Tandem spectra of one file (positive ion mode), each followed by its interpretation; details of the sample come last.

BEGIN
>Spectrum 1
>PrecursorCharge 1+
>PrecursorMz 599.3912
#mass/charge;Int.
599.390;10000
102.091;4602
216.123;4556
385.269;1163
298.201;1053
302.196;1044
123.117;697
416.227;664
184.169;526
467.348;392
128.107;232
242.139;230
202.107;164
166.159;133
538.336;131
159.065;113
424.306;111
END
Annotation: Low-mass fragments fit 123.117 C9H15+. Ranked ion formulas (unconfirmed): C31H55N2O9+ 0.11. Eluted at 8.7 min.

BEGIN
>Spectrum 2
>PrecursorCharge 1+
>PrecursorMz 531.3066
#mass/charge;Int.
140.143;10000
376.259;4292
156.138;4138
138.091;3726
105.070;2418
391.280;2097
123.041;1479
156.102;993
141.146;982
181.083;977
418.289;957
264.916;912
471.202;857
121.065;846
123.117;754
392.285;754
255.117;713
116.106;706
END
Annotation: Low-mass fragments fit 140.143 C9H18N+, 123.117 C9H15+, 105.070 C8H9+. Ranked ion formulas (unconfirmed): C29H43N2O7+ 0.10. Eluted at 8.9 min.

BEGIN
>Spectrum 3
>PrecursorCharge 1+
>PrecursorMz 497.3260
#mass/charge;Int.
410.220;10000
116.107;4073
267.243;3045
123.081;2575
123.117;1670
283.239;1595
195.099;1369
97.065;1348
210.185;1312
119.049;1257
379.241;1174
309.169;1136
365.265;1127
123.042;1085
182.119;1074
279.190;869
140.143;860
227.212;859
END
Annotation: Low-mass fragments fit 140.143 C9H18N+, 123.117 C9H15+, 97.065 C6H9O+. Eluted at 9.0 min.

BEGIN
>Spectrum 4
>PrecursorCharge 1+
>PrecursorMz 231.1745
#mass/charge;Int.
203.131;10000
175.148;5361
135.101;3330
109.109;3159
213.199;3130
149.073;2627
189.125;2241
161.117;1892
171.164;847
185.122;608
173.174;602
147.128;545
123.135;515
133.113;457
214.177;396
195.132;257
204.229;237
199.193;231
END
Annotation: Ion formula C16H23O+; adduct and structure open. A better scan would help confirm this. Some main peaks are unassigned, so the spectrum may be mixed. Eluted at 9.1 min.

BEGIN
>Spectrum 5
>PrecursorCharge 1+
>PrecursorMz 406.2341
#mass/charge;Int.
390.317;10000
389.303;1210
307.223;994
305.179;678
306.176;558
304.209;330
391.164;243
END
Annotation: Best ion formula, uncertain: C21H32N3O5+. A better scan would help confirm this. Some main peaks are unassigned, so the spectrum may be mixed. Eluted at 9.2 min.

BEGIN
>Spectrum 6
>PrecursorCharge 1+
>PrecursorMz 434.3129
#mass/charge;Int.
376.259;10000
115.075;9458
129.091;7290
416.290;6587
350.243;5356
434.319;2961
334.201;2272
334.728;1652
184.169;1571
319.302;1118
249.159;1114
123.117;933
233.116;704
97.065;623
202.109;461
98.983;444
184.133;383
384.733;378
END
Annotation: Low-mass fragments fit 123.117 C9H15+. Eluted at 9.3 min.

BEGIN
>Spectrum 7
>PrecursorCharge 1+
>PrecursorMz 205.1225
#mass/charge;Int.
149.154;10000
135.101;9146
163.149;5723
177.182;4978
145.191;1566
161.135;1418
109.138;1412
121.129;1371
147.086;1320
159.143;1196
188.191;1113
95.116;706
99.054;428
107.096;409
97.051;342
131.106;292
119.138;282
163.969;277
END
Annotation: Ion formula C13H17O2+; adduct and structure open. A better scan would help confirm this. Some main peaks are unassigned, so the spectrum may be mixed. Eluted at 9.3 min.

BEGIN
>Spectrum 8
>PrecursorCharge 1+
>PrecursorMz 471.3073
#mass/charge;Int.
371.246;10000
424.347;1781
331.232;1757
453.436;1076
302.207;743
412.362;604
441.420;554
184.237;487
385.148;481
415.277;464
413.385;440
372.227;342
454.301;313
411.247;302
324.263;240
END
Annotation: Best ion formula, uncertain: C24H43N2O7+. A better scan would help confirm this. Eluted at 9.4 min.
Peaks: 371.246 C23H33NO3+•

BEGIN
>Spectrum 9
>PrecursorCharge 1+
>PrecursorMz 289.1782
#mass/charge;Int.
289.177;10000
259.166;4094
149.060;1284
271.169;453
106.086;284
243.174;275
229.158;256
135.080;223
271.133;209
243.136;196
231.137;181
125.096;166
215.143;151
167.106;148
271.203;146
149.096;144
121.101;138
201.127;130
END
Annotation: Best ion formula, uncertain: C18H25O3+. This spectrum alone may not be enough to confirm it. Eluted at 9.4 min.

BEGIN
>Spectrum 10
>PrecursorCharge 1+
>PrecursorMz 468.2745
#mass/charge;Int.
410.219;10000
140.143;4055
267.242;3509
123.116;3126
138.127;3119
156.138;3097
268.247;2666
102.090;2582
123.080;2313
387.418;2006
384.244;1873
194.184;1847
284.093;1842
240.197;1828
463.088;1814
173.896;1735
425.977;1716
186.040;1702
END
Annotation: Low-mass fragments fit 140.143 C9H18N+, 138.127 C9H16N+. Eluted at 9.4 min.

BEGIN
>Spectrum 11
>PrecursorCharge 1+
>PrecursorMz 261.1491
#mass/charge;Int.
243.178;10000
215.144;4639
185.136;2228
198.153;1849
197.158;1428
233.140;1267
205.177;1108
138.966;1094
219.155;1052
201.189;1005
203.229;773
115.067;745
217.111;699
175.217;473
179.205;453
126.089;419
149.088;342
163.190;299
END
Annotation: Ion formula C16H21O3+; adduct and structure open. A better scan would help confirm this. Some main peaks are unassigned, so the spectrum may be mixed. Eluted at 9.6 min.

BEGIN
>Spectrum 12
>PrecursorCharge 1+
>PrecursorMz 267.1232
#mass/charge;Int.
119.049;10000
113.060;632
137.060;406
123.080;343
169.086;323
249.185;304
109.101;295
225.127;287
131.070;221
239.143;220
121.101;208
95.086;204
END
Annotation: C14H19O5+; most likely C14H18O5 as [M+H]+. No structure assigned. Eluted at 9.6 min.
Peaks: 113.060 C6H9O2+; 119.049 C8H7O+; 137.060 C8H9O2+

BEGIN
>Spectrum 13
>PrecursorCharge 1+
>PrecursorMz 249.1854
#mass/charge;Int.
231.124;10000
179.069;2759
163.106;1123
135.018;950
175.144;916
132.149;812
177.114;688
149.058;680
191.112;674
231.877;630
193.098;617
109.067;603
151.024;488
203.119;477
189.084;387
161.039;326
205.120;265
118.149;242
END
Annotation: Best ion formula, uncertain: C16H25O2+. A better scan would help confirm this. Some main peaks are unassigned, so the spectrum may be mixed. Eluted at 9.7 min.

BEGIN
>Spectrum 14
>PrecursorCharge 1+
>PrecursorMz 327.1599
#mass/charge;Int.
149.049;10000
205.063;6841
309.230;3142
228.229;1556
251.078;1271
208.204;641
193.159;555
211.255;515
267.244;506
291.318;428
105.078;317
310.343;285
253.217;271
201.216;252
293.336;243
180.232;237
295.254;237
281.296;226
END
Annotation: Ion formula C20H23O4+; adduct and structure open. A better scan would help confirm this. Some main peaks are unassigned, so the spectrum may be mixed. Eluted at 9.7 min.

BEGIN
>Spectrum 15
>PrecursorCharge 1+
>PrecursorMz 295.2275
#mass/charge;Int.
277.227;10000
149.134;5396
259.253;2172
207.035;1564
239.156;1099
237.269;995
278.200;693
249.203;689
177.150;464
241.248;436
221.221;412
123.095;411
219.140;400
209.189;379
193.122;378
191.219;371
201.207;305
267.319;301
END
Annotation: Ion formula C18H31O3+; adduct and structure open. A better scan would help confirm this. Some main peaks are unassigned, so the spectrum may be mixed. Eluted at 9.8 min.

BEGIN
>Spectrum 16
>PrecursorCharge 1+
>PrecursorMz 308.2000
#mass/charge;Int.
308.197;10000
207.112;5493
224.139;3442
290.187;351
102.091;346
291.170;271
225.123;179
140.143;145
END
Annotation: C16H26N3O3+; most likely C16H25N3O3 as [M+H]+. No structure assigned. Eluted at 9.9 min.
Peaks: 102.091 C5H12NO+; 207.112 C11H15N2O2+; 224.139 C11H18N3O2+ (C5H8O lost); 290.187 C16H24N3O2+ (H2O lost); 291.170 C16H23N2O3+ (NH3 lost); 308.197 C16H26N3O3+ precursor

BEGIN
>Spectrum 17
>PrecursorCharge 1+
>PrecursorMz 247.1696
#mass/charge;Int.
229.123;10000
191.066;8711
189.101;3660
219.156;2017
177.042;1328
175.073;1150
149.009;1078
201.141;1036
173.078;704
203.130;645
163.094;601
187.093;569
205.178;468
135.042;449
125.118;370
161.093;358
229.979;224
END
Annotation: Ion formula C16H23O2+; adduct and structure open. A better scan would help confirm this. Some main peaks are unassigned, so the spectrum may be mixed. Eluted at 10.1 min.

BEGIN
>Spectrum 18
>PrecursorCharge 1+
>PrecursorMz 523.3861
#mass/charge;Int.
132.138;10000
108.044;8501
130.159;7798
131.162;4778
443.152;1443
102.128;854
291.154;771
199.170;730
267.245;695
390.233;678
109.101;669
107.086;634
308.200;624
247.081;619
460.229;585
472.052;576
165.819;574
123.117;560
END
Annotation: Low-mass fragments fit 132.138 C7H18NO+, 130.159 C8H20N+, 123.117 C9H15+, 109.101 C8H13+, 107.086 C8H11+, 102.128 C6H16N+. Eluted at 10.1 min.

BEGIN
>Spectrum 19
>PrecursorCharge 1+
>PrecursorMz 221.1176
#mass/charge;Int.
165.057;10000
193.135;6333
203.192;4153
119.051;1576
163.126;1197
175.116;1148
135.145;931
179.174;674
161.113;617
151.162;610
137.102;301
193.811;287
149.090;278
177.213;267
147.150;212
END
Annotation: Ion formula C13H17O3+; adduct and structure open. A better scan would help confirm this. Some main peaks are unassigned, so the spectrum may be mixed. Eluted at 10.2 min.

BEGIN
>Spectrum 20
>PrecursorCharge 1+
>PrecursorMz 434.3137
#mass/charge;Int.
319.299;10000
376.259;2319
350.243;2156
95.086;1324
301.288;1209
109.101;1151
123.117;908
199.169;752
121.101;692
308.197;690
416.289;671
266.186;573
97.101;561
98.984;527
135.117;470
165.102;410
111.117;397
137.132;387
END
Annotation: Low-mass fragments fit 123.117 C9H15+, 121.101 C9H13+, 109.101 C8H13+, 97.101 C7H13+, 95.086 C7H11+. Eluted at 10.3 min.

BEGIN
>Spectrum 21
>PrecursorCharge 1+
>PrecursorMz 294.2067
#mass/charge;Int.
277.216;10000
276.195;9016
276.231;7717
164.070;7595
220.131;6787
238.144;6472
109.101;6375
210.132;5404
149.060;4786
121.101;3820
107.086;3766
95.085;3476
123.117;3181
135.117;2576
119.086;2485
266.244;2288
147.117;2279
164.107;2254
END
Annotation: Ion formula C17H28NO3+; adduct and structure open. Eluted at 10.4 min.
Peaks: 95.085 C7H11+; 107.086 C8H11+; 109.101 C8H13+; 119.086 C9H11+; 121.101 C9H13+; 123.117 C9H15+; 135.117 C10H15+; 147.117 C11H15+; 149.060 C9H9O2+; 164.070 C9H10NO2+; 164.107 C10H14NO+; 238.144 C13H20NO3+ (C4H8 lost); 276.195 C17H26NO2+ (H2O lost)

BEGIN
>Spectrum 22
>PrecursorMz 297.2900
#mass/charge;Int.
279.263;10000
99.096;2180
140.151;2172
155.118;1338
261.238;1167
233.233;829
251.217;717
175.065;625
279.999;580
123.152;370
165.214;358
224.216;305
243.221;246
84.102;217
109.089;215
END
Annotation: Best ion formula, uncertain: C18H37N2O+. A better scan would help confirm this. Some main peaks are unassigned, so the spectrum may be mixed. Eluted at 10.4 min.

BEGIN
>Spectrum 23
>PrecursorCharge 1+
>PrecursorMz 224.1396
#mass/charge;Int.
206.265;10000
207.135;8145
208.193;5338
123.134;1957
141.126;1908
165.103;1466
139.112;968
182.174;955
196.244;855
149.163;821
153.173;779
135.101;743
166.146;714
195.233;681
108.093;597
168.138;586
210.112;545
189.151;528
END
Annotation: Ion formula C11H18N3O2+; adduct and structure open. A better scan would help confirm this. Eluted at 10.6 min.

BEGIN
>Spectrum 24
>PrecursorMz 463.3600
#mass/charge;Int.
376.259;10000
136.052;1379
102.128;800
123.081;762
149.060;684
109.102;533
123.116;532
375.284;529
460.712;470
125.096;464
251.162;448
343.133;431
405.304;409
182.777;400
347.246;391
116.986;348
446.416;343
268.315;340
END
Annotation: Low-mass fragments fit 123.116 C9H15+, 123.081 C8H11O+, 109.102 C8H13+, 102.128 C6H16N+. Eluted at 10.6 min.

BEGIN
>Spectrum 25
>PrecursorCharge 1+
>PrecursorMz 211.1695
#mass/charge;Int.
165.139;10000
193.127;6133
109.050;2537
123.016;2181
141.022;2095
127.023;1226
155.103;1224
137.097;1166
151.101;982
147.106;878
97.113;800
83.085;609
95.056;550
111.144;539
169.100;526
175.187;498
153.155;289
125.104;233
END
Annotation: Ion formula C13H23O2+; adduct and structure open. A better scan would help confirm this. Some main peaks are unassigned, so the spectrum may be mixed. Eluted at 10.8 min.

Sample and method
Organism: Homo sapiens
MS platform: LTQ Orbitrap Velos
Material: primary lung fibroblasts
Treatment: mock infection (control)
Time: 36 h
Method: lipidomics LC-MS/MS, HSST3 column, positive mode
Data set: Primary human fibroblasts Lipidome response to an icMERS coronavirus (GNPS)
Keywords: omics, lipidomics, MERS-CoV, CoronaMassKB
